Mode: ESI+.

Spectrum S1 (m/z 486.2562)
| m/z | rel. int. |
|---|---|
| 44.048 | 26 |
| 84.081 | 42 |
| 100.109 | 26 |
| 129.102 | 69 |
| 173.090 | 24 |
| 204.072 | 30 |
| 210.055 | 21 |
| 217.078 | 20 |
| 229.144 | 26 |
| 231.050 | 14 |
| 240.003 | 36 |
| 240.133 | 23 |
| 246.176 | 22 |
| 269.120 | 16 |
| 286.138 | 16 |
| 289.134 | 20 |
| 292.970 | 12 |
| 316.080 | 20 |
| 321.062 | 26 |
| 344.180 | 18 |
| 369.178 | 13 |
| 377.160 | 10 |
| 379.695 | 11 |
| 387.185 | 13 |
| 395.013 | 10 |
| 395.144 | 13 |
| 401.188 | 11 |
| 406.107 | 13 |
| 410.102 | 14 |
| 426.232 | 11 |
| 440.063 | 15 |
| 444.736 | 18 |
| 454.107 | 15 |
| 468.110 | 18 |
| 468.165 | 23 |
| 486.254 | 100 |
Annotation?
Losses from the precursor: C2H4O2 to 426.232. Small ions: 84.081 C5H10N+, 44.048 C2H6N+. Commonly read as 84.081 (lysine or pipecolate immonium), though other structures fit.

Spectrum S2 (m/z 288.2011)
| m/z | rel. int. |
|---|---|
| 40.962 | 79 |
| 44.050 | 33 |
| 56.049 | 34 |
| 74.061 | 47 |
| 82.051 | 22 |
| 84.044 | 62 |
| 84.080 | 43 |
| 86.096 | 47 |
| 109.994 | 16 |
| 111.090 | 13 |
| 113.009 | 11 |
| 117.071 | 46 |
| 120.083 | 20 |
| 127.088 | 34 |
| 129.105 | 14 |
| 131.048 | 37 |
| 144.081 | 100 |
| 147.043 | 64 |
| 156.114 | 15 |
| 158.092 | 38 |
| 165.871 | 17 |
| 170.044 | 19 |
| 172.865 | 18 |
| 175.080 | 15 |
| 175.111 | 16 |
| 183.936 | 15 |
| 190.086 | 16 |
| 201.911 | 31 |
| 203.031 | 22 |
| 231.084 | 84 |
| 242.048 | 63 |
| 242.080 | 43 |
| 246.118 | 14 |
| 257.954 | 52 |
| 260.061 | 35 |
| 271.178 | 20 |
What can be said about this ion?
Small ions: 86.096 C5H12N+, 84.080 C5H10N+, 84.044 C4H6NO+, 74.061 C3H8NO+, 56.049 C3H6N+, 44.050 C2H6N+. Commonly read as 86.096 (leucine or isoleucine immonium), 84.080 (lysine or pipecolate immonium), 84.044 (glutamate or glutamine fragment), though other structures fit.

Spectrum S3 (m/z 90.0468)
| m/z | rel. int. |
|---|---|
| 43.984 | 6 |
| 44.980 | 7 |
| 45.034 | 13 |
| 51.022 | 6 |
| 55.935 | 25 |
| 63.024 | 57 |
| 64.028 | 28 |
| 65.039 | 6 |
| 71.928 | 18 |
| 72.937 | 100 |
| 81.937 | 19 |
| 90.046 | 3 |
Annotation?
Small ions: 63.024 C5H3+.

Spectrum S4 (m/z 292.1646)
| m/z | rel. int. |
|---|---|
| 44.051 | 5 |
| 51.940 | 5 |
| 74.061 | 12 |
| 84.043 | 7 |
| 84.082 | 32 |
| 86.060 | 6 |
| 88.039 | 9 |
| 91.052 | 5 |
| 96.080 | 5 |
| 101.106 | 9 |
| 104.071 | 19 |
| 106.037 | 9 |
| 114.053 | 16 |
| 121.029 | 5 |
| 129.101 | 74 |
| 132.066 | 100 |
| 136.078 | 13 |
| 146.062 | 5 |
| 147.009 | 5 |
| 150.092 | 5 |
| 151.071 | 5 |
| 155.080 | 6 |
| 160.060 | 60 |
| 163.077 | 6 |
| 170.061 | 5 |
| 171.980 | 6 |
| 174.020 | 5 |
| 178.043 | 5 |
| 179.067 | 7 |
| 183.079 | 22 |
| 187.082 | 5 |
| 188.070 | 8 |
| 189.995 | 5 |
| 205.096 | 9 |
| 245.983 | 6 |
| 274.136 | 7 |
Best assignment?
Small ions: 132.066 C5H10NO3+, 104.071 C4H10NO2+, 88.039 C3H6NO2+, 86.060 C4H8NO+, 84.082 C5H10N+, 74.061 C3H8NO+, 44.051 C2H6N+. Commonly read as 84.082 (lysine or pipecolate immonium), though other structures fit.

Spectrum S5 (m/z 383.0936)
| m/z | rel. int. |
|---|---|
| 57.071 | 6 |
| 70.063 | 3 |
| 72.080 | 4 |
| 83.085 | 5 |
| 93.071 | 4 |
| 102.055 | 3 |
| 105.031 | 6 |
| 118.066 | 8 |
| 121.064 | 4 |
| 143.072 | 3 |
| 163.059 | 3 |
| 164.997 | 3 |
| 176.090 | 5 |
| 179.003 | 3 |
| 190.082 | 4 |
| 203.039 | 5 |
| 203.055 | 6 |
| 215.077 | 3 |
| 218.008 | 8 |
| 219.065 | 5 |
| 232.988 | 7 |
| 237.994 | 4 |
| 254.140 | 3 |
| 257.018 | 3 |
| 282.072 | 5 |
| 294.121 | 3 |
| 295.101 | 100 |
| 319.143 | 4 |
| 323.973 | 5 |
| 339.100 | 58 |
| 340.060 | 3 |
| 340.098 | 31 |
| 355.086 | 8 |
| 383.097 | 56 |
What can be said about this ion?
Small ions: 118.066 C8H8N+, 57.071 C4H9+.

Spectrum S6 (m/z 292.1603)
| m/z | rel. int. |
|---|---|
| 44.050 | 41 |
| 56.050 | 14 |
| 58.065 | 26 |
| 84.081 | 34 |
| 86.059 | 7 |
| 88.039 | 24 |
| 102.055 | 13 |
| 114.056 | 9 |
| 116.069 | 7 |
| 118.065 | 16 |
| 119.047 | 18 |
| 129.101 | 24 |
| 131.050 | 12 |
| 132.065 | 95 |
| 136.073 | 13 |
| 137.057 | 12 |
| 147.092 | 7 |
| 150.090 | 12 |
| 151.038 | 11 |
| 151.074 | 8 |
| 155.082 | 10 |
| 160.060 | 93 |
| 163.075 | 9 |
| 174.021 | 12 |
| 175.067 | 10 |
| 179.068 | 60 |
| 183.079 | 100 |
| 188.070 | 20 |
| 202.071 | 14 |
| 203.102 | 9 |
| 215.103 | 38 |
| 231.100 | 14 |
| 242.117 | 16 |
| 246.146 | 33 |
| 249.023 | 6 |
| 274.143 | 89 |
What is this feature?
Small ions: 114.056 C5H8NO2+, 88.039 C3H6NO2+, 86.059 C4H8NO+, 84.081 C5H10N+, 58.065 C3H8N+, 56.050 C3H6N+, 44.050 C2H6N+. Commonly read as 84.081 (lysine or pipecolate immonium), though other structures fit.

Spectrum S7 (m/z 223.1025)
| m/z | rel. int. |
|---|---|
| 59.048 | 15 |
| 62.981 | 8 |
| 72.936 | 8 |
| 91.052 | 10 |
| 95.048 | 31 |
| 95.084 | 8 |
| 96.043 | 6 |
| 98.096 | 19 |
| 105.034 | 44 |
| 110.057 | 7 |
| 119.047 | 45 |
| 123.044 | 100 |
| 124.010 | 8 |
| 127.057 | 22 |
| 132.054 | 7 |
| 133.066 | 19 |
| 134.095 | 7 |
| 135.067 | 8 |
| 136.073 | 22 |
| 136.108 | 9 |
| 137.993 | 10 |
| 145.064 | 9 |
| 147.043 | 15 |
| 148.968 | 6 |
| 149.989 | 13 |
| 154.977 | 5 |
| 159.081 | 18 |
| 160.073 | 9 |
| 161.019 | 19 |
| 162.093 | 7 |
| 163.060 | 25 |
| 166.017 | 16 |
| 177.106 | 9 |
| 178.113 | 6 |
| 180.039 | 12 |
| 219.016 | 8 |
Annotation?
Small ions: 59.048 C3H7O+.

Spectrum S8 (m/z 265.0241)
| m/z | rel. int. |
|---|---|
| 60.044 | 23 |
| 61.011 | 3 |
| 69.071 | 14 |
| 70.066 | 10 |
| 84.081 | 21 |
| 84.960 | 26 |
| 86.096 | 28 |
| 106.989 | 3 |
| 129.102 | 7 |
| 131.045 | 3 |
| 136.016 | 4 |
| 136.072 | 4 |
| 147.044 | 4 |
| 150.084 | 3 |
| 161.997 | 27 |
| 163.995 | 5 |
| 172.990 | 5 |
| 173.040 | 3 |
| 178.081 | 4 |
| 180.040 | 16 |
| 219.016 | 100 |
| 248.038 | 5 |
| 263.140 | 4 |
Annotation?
Losses from the precursor: C6H12O6 to 84.960. Small ions: 84.081 C5H10N+, 70.066 C4H8N+, 60.044 C2H6NO+. Commonly read as 84.081 (lysine or pipecolate immonium), though other structures fit.

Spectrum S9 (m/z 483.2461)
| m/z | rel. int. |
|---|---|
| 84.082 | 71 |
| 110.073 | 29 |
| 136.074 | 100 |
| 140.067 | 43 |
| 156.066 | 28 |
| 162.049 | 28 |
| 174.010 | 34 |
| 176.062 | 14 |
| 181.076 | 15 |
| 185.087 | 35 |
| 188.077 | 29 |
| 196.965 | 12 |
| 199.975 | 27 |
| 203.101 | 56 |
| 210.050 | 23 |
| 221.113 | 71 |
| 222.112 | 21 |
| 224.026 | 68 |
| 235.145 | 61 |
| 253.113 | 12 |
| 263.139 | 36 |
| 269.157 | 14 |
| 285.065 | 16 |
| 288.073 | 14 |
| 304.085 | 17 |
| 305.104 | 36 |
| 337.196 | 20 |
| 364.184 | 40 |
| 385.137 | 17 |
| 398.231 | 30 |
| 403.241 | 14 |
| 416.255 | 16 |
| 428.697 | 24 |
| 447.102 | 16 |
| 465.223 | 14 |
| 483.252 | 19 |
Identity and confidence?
Small ions: 84.082 C5H10N+. Commonly read as 84.082 (lysine or pipecolate immonium), though other structures fit.

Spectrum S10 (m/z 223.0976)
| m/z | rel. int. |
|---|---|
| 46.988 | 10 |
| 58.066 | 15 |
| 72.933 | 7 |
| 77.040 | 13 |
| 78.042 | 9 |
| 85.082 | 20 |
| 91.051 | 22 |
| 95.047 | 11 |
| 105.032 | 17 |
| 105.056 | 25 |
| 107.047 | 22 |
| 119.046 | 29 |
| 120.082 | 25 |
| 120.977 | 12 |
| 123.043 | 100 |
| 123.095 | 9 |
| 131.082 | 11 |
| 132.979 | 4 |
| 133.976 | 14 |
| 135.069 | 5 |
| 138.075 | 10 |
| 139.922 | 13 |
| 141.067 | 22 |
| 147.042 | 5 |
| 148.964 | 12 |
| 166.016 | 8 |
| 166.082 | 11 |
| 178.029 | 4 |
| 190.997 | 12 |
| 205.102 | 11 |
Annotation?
Losses from the precursor: C6H10O4 to 77.040. Small ions: 120.082 C8H10N+, 58.066 C3H8N+. Commonly read as 120.082 (phenylalanine immonium), though other structures fit.

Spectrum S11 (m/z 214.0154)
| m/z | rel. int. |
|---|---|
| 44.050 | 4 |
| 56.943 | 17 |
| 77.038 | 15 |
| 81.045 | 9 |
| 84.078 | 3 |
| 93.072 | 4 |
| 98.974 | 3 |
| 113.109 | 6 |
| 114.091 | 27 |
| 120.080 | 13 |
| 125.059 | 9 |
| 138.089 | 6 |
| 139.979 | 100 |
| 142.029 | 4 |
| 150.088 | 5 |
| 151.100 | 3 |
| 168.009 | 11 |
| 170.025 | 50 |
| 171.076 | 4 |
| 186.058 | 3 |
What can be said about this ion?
Losses from the precursor: CO2 to 170.025, CH2O2 to 168.009. Small ions: 77.038 C6H5+.

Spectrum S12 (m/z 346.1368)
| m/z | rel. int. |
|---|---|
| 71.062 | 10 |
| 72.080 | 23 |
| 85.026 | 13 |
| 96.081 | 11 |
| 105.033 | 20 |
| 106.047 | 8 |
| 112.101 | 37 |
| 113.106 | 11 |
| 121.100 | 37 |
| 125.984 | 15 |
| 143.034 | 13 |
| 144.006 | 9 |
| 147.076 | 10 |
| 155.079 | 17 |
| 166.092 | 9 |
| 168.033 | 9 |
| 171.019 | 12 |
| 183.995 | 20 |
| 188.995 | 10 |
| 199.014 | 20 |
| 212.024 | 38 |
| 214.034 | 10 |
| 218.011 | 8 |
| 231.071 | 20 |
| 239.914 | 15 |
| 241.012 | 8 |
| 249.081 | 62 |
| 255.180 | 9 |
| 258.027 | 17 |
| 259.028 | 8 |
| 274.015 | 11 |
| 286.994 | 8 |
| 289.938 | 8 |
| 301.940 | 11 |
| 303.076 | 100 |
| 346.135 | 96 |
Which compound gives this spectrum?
Small ions: 96.081 C6H10N+, 72.080 C4H10N+.

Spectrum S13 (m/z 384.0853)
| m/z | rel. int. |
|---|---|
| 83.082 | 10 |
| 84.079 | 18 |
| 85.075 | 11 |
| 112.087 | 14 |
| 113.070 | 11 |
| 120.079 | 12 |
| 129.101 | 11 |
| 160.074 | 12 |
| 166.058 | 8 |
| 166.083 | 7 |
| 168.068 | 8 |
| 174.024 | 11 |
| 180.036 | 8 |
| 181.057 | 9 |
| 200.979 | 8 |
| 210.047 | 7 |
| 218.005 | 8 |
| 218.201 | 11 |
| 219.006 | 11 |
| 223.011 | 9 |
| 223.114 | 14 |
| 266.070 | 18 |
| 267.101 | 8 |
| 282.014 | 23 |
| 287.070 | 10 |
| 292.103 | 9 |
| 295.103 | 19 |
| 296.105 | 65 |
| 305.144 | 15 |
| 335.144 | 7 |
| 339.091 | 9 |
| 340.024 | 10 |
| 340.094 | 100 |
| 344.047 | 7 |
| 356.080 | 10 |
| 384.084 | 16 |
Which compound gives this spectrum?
Losses from the precursor: CO2 to 340.094. Small ions: 85.075 C4H9N2+. Candidate ion formulas, none certain: C15H18N3O7S+ 0.24.

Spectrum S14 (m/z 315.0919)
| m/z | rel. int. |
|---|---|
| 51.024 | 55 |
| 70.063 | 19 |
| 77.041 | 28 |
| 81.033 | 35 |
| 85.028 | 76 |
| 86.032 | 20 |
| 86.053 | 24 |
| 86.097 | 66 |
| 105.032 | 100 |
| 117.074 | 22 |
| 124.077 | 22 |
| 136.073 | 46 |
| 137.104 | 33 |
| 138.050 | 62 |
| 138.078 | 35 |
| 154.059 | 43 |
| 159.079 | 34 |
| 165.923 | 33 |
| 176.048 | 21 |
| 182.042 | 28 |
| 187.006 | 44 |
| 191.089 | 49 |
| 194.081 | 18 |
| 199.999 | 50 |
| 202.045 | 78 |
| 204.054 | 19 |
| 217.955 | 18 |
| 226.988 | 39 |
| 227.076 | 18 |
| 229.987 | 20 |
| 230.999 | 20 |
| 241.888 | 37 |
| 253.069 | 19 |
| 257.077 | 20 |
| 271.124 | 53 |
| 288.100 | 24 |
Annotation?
Small ions: 86.097 C5H12N+, 85.028 C4H5O2+. Commonly read as 86.097 (leucine or isoleucine immonium), though other structures fit.

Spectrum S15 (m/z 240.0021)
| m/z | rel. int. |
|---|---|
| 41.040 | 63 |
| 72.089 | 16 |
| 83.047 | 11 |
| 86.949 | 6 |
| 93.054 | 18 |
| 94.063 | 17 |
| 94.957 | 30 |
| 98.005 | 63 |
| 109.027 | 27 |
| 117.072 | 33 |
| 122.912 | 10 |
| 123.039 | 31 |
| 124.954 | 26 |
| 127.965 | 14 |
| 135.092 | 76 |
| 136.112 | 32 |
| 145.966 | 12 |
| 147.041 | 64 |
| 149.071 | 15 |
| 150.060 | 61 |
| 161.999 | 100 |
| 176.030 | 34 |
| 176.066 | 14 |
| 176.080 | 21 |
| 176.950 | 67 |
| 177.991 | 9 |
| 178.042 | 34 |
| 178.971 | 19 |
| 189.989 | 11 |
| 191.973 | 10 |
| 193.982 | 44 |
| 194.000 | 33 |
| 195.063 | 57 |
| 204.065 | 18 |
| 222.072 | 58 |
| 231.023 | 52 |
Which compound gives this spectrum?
Unassigned.

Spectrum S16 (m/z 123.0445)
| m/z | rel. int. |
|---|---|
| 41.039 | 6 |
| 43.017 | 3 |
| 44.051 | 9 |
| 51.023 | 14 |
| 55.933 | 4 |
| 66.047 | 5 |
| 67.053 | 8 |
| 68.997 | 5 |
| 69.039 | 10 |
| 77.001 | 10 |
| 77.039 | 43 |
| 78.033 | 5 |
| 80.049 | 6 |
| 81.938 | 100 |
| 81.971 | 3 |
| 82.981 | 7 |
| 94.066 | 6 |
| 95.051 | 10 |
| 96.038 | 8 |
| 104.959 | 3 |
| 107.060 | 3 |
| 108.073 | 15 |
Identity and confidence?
The ion is C7H7O2+. Some main peaks are unassigned, so the spectrum may be mixed.

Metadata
Organism or sample type: Homo sapiens
Acquired on: 6545 Q-TOF LC/MS
Study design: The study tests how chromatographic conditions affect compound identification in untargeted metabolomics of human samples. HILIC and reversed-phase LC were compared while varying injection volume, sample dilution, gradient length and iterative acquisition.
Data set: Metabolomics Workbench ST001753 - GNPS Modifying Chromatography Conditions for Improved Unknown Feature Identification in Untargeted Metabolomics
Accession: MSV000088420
